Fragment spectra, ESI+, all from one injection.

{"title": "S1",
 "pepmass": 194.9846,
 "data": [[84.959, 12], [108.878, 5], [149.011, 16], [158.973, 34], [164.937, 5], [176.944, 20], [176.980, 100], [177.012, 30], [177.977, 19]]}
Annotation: Likely inorganic or metal-containing ion. Eluted at 105 s.

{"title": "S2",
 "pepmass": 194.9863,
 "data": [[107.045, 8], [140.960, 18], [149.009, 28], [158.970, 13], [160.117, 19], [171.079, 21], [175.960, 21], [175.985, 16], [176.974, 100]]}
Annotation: Likely inorganic or metal-containing ion. A better scan would help confirm this. Eluted at 106 s.

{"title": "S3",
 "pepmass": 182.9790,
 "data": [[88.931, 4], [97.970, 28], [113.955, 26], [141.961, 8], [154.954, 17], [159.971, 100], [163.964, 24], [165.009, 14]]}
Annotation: Likely inorganic or metal-containing ion. A better scan would help confirm this. Eluted at 108 s.

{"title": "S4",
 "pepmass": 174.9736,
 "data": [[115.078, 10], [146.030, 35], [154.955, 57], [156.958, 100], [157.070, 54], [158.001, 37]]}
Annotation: Likely inorganic or metal-containing ion. A better scan would help confirm this. Eluted at 111 s.

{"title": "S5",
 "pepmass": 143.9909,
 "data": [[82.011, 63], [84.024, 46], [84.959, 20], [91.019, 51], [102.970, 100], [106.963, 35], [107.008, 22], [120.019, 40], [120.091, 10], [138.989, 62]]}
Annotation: Likely inorganic or metal-containing ion. A better scan would help confirm this. Eluted at 112 s.

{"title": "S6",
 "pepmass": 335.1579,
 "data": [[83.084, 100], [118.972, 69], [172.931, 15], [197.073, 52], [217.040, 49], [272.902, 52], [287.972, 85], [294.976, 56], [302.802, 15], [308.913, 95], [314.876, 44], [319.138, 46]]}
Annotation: Tentative composition C20H24NaO3+. Another ion of the same compound would help confirm this. Eluted at 115 s.

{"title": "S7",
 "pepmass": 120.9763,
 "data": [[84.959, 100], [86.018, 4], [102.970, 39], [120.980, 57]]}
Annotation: Likely inorganic or metal-containing ion. A better scan would help confirm this. Eluted at 116 s.

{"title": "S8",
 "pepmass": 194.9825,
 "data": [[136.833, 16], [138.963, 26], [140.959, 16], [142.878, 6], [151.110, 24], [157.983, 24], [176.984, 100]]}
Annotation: Likely inorganic or metal-containing ion. A better scan would help confirm this. Eluted at 117 s.

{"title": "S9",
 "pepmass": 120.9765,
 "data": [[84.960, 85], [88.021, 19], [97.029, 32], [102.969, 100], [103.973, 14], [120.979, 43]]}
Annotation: Likely inorganic or metal-containing ion. A better scan would help confirm this. Eluted at 122 s.

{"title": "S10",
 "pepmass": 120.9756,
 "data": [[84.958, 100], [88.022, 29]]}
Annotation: Likely inorganic or metal-containing ion. A better scan would help confirm this. Eluted at 125 s.

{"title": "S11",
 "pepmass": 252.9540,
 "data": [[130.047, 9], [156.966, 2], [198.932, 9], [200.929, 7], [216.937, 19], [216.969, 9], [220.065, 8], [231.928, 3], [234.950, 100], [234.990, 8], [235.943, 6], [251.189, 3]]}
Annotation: Likely inorganic or metal-containing ion. Eluted at 128 s.

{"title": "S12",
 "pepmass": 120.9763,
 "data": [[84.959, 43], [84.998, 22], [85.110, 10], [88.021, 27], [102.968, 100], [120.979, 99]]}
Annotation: Likely inorganic or metal-containing ion. A better scan would help confirm this. Eluted at 128 s.

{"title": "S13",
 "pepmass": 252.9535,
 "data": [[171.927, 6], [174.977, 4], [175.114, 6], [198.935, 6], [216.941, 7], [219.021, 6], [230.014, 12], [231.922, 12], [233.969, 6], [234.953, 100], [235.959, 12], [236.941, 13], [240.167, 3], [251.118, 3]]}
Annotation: Likely inorganic or metal-containing ion. Eluted at 129 s.

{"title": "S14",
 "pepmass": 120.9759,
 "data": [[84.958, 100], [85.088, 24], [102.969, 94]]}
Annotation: Likely inorganic or metal-containing ion. A better scan would help confirm this. Eluted at 130 s.

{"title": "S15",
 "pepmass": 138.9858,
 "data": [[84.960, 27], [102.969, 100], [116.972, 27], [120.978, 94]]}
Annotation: Likely inorganic or metal-containing ion. A better scan would help confirm this. Eluted at 131 s.

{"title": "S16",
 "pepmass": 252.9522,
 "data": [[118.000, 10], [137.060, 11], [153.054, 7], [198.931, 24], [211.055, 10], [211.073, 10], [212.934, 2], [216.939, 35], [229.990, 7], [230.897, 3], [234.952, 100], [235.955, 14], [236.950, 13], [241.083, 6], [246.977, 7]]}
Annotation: Likely inorganic or metal-containing ion. Eluted at 131 s.

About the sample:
Organism or sample type: Homo sapiens
Mass spectrometer: maXis
Preparation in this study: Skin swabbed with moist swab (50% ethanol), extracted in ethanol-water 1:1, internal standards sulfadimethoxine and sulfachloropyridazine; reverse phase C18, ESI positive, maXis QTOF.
Method: C18 reverse phase, ESI positive, maXis
Material: facial skin swab
Clinical group: healthy
Extract: ethanol-water 1:1
Data set: Shiseido skin samples
Keywords: skin, beauty products
Accession: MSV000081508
